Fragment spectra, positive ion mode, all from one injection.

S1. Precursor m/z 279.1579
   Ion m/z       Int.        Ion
  149.0229        100  C8H5O3+
Interpretation: [M+H]+ of C16H22O4; a weak lead is Dibutyl phthalate, CCCCOC(=O)c1ccccc1C(=O)OCCCC or something close to it. Likely class: Benzene and substituted derivatives. Estimated probability 0.52. RT = 3653 s.
Possible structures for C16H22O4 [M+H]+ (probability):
  0.52 Dibutyl phthalate, CCCCOC(=O)c1ccccc1C(=O)OCCCC
  0.07 Diisobutyl phthalate, CC(C)COC(=O)c1ccccc1C(=O)OCC(C)C
  0.05 MEHP, CCCCC(CC)COC(=O)c1ccccc1C(=O)O
  0.36 other

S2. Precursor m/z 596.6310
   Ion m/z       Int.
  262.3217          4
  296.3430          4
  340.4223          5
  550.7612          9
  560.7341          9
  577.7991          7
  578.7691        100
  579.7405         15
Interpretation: Ion formula C39H82NO2+; adduct and structure open. This scan alone may not settle the call. RT = 3641 s

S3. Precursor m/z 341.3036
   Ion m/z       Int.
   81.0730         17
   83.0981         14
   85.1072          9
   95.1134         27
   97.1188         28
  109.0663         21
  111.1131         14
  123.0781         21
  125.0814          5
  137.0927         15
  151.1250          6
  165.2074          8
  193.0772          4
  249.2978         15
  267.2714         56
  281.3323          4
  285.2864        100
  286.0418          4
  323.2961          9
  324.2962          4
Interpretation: Ion formula probably C21H41O3+. This scan alone may not settle the call. Some main peaks are unassigned, so the spectrum may be mixed. RT = 3686 s

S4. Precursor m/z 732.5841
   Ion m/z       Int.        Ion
  184.0360         30 C4H11NO5P+
  339.3060         17
  340.2925         25
  341.2933          8
  392.3226         78
  393.3167        100
  394.2985         33
  591.6917          9
  713.6855         26
  714.6572         22
Interpretation: Ion formula probably C41H83NO7P+. This scan alone may not settle the call. Estimated probability 0.68. RT = 3636 s

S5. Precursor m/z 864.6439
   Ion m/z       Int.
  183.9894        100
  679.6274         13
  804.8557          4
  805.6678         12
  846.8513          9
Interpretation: Ion formula probably C50H91NO8P+. RT = 3599 s

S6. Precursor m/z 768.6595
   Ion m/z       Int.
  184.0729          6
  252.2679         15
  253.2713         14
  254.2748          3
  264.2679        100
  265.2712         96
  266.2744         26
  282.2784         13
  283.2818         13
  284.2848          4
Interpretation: Ion formula probably C46H88NO7+. What was isolated is the M+2 isotope of that ion. RT = 3669 s

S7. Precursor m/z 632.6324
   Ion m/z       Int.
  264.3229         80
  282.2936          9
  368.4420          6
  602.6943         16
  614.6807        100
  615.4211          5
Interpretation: Ion formula C42H82NO2+; adduct and structure open. This scan alone may not settle the call. Some main peaks are unassigned, so the spectrum may be mixed. RT = 3686 s

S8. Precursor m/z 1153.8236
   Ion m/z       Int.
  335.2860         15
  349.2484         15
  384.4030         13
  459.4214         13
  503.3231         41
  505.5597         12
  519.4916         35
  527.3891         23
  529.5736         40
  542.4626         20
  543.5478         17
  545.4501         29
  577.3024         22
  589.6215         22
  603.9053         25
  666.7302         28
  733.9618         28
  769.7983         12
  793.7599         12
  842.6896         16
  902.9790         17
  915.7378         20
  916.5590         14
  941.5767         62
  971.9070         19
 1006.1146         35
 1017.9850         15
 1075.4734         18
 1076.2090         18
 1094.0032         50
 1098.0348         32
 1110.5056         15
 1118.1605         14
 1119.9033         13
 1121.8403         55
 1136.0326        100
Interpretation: Ion formula probably C60H117N2O18+. Another ion of the same compound would help confirm this. RT = 3681 s

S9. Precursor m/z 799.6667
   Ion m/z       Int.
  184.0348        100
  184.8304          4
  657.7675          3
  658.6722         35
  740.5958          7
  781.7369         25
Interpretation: Ion formula C46H92N2O6P+; adduct and structure open. This scan alone may not settle the call. RT = 3607 s

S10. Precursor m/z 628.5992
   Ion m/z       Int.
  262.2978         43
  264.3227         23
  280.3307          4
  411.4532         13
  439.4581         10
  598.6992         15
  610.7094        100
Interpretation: Ion formula C42H78NO2+; adduct and structure open. This scan alone may not settle the call. Some main peaks are unassigned, so the spectrum may be mixed. RT = 3705 s

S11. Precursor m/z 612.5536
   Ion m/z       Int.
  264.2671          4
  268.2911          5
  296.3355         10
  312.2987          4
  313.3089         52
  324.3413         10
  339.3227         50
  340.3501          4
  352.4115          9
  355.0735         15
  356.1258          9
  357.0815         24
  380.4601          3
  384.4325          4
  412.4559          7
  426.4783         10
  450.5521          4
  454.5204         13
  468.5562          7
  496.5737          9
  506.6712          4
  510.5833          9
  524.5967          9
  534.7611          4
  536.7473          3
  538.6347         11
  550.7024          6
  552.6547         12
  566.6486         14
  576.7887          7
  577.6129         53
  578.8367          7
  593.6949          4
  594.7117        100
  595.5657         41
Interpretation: Ion formula probably C37H74NO5+. Some main peaks are unassigned, so the spectrum may be mixed. RT = 3645 s

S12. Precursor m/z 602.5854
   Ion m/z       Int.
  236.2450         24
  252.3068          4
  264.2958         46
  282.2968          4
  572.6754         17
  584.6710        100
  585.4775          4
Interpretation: Ion formula C40H76NO2+; adduct and structure open. This scan alone may not settle the call. Some main peaks are unassigned, so the spectrum may be mixed. RT = 3684 s

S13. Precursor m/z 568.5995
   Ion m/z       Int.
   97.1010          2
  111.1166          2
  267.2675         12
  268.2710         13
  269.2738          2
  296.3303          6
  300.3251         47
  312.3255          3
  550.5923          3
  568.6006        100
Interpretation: Tentative formulas, best first: C37H78NO2+ 0.87. Top candidate: [M+H]+ of C37H77NO2. If C37H78NO2+: assigned ions: 550.5923 C37H76NO+, 312.3255 C20H42NO+, 300.3251 C19H42NO+, 296.3303 C20H42N+, 267.2675 C18H35O+, 97.1010 C7H13+. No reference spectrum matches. RT = 3651 s

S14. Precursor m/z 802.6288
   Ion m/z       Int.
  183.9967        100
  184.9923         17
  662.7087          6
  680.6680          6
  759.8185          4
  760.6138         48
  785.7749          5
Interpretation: Ion formula probably C45H89NO8P+. Some main peaks are unassigned, so the spectrum may be mixed. RT = 3630 s

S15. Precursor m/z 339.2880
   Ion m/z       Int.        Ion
   93.0698          3    C7H9+
   95.0854         14   C7H11+
   97.0646          2   C6H9O+
   97.1010         12   C7H13+
   99.0802          1
  107.0854          5   C8H11+
  109.1010         10   C8H13+
  111.0802          2  C7H11O+
  111.1166          5   C8H15+
  113.0956          1  C7H13O+
  121.1009         12   C9H13+
  123.1165          4   C9H15+
  125.0957          2  C8H13O+
  125.1322          1   C9H17+
  135.1165         11  C10H15+
  137.1322          2  C10H17+
  139.1113          3  C9H15O+
  149.1321          7  C11H17+
  151.1478          2  C11H19+
  153.1270          2 C10H17O+
  163.1477          3  C12H19+
  165.1634          2  C12H21+
  167.1428          1 C11H19O+
  177.1631          2  C13H21+
  181.1576          1 C12H21O+
  191.1789          1  C14H23+
  205.1943          1  C15H25+
  247.2414          5  C18H31+
  265.2518          8 C18H33O+
  339.2885        100 C21H39O3+ precursor
Interpretation: C21H39O3+; most likely C21H40O4 as [M+H-H2O]+. No structure assigned. Estimated probability 0.84. RT = 3661 s

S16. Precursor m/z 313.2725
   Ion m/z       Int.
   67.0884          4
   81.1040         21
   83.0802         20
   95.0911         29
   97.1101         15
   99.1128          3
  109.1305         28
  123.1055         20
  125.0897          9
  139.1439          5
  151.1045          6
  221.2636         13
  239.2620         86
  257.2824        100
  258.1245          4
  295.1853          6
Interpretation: Ion formula probably C19H37O3+. Some main peaks are unassigned, so the spectrum may be mixed. RT = 3637 s

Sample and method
Sample origin: Homo sapiens
Mass spectrometer: LTQ Orbitrap Velos
Preparation in this study: MPLEx chloroform/methanol extraction of cells, lipid (organic) phase dried; LC-MS/MS lipidomics in positive mode on a C18 HSS T3 column, LTQ Orbitrap Velos.
This injection: time: 24 h; material: primary lung fibroblasts; method: lipidomics LC-MS/MS, HSST3 column, positive mode; treatment: mock infection (control)
Title: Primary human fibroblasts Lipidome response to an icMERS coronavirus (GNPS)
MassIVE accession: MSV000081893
